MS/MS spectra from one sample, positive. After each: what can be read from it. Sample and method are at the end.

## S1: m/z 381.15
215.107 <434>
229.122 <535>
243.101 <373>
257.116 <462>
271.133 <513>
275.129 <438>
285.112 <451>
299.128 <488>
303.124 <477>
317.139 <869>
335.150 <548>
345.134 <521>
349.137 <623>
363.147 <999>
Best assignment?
Not annotated. RT 4.9 min.

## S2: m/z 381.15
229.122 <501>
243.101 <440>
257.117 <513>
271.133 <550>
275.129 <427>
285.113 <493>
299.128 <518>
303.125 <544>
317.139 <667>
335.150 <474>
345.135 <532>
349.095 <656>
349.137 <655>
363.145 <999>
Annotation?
No annotation. RT 5.0 min.

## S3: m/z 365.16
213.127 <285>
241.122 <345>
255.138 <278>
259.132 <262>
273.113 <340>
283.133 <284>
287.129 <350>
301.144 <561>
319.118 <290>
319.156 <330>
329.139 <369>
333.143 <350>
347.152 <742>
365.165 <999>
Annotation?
Not annotated. RT 4.9 min.

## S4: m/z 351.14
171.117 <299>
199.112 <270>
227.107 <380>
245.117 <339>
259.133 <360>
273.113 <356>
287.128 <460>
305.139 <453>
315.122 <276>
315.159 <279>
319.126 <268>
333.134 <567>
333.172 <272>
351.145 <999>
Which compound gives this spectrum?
Likely calcium adduct ion: CaC18H28O2Cl+. RT 5.4 min.

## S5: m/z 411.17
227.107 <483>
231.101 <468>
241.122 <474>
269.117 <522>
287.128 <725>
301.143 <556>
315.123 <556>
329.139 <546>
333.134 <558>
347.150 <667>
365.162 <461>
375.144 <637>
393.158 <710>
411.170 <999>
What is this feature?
Likely calcium adduct ion: CaC16H34NO6Cl+. This scan alone may not settle the call. RT 5.2 min.

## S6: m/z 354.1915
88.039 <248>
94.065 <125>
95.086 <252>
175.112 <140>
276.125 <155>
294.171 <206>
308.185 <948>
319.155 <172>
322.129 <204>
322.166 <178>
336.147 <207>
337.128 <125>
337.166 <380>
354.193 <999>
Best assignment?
Low-mass fragments fit 95.086 C7H11+, 94.065 C6H8N+, 88.039 C3H6NO2+. RT 5.3 min.

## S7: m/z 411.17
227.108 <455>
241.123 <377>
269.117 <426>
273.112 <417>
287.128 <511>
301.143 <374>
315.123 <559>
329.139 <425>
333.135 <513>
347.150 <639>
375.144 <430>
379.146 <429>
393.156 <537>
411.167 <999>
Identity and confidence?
Likely calcium adduct ion: CaC16H34NO6Cl+. RT 5.1 min.

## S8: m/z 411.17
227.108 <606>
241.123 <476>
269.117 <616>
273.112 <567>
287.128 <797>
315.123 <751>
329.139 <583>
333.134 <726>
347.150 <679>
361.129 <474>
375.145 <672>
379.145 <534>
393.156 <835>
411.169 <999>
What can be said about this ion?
Likely calcium adduct ion: CaC16H34NO6Cl+. RT 5.3 min.

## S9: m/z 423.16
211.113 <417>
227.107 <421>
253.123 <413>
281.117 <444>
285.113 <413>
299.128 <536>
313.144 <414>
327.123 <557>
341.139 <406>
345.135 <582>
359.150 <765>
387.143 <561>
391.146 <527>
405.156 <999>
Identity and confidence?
Likely calcium adduct ion: CaC16H33NO7S+. RT 5.2 min.

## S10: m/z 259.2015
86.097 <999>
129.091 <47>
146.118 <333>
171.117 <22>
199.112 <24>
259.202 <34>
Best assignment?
Low-mass fragments fit 146.118 C7H16NO2+, 86.097 C5H12N+. Possible markers: 86.097 (leucine or isoleucine immonium). RT 4.9 min.

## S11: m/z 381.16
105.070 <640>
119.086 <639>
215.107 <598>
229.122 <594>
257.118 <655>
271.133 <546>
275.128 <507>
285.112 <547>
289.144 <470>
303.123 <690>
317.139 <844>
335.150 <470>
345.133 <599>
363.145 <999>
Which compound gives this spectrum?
Likely calcium adduct ion: CaC15H32NO5Cl+. RT 5.3 min.

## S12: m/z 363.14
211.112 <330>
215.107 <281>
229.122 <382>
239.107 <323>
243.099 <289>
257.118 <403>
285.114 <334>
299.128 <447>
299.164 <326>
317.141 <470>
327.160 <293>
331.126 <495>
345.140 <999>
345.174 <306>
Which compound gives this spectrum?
No annotation. RT 5.0 min.

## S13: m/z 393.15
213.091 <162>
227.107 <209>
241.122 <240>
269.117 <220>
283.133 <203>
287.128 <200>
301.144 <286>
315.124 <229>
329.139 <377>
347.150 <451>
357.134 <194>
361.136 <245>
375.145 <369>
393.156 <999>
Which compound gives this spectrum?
Unassigned. RT 5.2 min.

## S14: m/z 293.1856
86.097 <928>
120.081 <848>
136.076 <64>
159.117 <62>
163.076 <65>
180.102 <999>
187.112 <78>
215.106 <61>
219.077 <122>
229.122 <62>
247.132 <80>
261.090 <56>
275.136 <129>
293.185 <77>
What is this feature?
Low-mass fragments fit 159.117 C12H15+, 136.076 C8H10NO+, 120.081 C8H10N+, 86.097 C5H12N+. Possible markers: 120.081 (phenylalanine immonium), 86.097 (leucine or isoleucine immonium). RT 5.3 min.

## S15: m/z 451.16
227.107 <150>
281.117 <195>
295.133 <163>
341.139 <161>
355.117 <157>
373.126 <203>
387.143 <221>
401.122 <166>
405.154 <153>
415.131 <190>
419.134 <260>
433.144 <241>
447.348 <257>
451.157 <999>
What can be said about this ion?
Likely metal adduct ion. RT 5.2 min.

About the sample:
Source given for the study: environmental samples
Instrument: Q Exactive
Study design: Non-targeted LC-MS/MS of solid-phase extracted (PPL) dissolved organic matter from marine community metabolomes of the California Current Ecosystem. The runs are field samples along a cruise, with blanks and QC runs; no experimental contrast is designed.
Material: seawater dissolved organic matter
Extract: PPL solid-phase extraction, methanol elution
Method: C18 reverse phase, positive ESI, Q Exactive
Latitude and longitude as deposited: 34.85 N, 121.42 W
Project: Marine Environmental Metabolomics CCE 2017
